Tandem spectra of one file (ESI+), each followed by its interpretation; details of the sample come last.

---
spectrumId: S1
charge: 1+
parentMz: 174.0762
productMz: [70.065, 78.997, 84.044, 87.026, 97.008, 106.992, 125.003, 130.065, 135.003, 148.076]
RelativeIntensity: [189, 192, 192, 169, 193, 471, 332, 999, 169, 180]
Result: Best ion formula, uncertain: C7H12NO4+. Another ion of the same compound would help confirm this. Some main peaks are unassigned, so the spectrum may be mixed. Eluted at 1.0 min.

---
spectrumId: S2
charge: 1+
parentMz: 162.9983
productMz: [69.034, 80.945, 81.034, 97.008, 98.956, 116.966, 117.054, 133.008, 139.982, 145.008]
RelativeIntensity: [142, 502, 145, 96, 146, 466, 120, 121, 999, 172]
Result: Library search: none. No formula scored well. Eluted at 1.0 min.

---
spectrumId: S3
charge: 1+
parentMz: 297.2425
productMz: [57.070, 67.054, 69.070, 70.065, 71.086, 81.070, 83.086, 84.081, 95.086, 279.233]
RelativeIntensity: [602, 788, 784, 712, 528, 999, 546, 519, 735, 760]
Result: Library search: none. No formula scored well. Mass differences fit H2O to 279.233. Fragments with one fitting formula: 95.086 C7H11+, 84.081 C5H10N+, 83.086 C6H11+, 81.070 C6H9+, 71.086 C5H11+, 70.065 C4H8N+, 69.070 C5H9+, 67.054 C5H7+, 57.070 C4H9+. Possible markers: 84.081 (lysine or pipecolate immonium), 70.065 (proline immonium). Eluted at 1.0 min.

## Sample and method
Acquired on: Q Exactive
Study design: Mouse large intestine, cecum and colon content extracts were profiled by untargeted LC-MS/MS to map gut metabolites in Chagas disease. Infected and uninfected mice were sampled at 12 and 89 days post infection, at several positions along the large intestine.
Run details: run type: pooled QC; method: reverse phase C8, positive ESI, Q Exactive Plus, ddMS2
Data set: Mice GIMap Large-Intestine Positive
